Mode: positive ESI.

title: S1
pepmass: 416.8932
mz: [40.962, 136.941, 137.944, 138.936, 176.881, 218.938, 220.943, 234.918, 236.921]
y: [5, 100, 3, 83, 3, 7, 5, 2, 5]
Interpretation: Likely inorganic or metal-containing ion. Eluted at 4.8 min.

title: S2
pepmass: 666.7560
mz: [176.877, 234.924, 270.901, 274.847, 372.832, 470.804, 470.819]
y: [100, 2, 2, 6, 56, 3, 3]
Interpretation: Likely inorganic or metal-containing ion. Eluted at 4.8 min.

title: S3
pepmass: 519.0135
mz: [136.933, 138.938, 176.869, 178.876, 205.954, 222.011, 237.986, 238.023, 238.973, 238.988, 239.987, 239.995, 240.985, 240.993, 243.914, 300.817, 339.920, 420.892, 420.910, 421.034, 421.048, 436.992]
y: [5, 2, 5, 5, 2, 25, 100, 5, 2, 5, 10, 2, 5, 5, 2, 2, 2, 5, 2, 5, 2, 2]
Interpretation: Likely inorganic or metal-containing ion. Eluted at 4.8 min.

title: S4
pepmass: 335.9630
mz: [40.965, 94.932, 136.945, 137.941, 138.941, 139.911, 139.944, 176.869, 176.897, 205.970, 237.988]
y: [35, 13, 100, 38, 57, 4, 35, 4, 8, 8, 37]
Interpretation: Likely inorganic or metal-containing ion. Eluted at 4.8 min.

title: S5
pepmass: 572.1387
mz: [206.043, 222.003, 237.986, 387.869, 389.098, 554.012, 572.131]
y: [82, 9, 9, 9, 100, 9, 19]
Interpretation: Formula candidates: C25H27NNaO13+, score 0.14. Eluted at 4.7 min.

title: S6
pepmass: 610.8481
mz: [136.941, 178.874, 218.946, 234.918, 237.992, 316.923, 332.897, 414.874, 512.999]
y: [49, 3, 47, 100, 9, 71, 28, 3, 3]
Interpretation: Likely inorganic or metal-containing ion. Eluted at 4.8 min.

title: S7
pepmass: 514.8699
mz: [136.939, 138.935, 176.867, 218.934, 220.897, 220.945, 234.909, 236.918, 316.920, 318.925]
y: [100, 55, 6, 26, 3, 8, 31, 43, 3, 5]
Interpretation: Likely inorganic or metal-containing ion. Eluted at 4.8 min.

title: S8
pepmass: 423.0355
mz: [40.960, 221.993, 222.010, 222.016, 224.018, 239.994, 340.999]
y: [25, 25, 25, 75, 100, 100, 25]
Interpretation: Formula candidates: C13H17N2O10P2+, score 0.15. Eluted at 4.7 min.

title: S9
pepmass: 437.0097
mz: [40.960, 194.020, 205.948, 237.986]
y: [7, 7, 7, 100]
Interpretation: Likely inorganic or metal-containing ion. Eluted at 4.7 min.

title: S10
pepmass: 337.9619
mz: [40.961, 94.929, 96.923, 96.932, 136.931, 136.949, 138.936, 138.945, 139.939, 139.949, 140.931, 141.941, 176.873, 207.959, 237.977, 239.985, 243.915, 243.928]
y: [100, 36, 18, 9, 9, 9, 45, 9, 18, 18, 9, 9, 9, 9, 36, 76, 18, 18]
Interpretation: Likely inorganic or metal-containing ion. Eluted at 4.8 min.

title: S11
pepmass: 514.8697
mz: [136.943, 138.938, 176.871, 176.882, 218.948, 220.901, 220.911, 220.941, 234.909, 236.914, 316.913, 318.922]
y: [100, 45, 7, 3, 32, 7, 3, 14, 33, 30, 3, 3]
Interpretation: Likely inorganic or metal-containing ion. Eluted at 4.8 min.

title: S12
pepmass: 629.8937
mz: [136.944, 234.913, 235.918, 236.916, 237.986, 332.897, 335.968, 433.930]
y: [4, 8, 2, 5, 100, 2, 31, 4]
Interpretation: Likely inorganic or metal-containing ion. Eluted at 4.8 min.

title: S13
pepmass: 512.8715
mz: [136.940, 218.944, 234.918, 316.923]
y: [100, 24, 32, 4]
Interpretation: Likely inorganic or metal-containing ion. A better scan would help confirm this. Eluted at 4.8 min.

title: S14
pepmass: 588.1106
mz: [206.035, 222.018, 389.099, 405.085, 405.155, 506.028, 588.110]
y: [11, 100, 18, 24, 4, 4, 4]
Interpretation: Formula candidates: C28H23NNaO12+, score 0.24. Eluted at 4.7 min.

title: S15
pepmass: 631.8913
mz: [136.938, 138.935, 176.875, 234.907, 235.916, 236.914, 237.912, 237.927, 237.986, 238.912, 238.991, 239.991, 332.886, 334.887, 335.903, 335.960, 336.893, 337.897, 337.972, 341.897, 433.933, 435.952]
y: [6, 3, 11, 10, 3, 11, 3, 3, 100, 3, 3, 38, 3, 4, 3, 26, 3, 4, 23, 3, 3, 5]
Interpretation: Likely inorganic or metal-containing ion. Eluted at 4.8 min.

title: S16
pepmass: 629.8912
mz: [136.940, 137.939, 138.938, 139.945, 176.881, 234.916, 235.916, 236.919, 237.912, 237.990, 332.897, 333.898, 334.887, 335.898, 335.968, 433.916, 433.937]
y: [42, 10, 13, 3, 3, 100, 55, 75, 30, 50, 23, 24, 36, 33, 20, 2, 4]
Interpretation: Likely inorganic or metal-containing ion. The spectrum may be mixed. Eluted at 4.8 min.

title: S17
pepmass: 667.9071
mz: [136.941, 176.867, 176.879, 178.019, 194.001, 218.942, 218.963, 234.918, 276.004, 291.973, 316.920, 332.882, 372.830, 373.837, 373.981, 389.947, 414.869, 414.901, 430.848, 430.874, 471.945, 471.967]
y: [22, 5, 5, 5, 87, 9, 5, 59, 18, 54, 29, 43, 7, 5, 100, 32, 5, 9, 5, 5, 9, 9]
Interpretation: Likely inorganic or metal-containing ion. Eluted at 4.8 min.

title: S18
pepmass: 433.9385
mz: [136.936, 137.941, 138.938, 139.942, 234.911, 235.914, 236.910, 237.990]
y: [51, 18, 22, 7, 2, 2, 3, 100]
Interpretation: Likely inorganic or metal-containing ion. Eluted at 4.8 min.

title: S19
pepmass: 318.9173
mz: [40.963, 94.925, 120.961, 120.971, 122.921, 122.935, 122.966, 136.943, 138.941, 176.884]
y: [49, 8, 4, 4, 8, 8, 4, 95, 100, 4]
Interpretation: Likely inorganic or metal-containing ion. A better scan would help confirm this. Eluted at 4.8 min.

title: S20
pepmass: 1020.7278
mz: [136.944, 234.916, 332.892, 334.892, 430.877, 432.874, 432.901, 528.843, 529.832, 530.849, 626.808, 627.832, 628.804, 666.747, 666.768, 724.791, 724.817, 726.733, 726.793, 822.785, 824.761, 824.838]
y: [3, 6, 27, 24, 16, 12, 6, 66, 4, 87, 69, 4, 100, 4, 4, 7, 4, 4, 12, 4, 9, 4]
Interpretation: Probably not a sample metabolite as such: salt cluster ion, C11H6O20F15P2Na6K2+. A better scan would help confirm this. Eluted at 4.8 min.

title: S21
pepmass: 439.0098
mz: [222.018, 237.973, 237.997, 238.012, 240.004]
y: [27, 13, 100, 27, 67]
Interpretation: Likely inorganic or metal-containing ion. A better scan would help confirm this. Eluted at 4.7 min.

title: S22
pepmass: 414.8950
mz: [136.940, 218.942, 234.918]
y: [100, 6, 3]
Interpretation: Likely inorganic or metal-containing ion. A better scan would help confirm this. Eluted at 4.8 min.

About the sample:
Species: Homo sapiens
MS platform: ABI Sciex 6600 TripleTOF
Genotype: circLARP2 knockout
Strain: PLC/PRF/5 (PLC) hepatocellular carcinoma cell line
Material: Cultured cells
Sample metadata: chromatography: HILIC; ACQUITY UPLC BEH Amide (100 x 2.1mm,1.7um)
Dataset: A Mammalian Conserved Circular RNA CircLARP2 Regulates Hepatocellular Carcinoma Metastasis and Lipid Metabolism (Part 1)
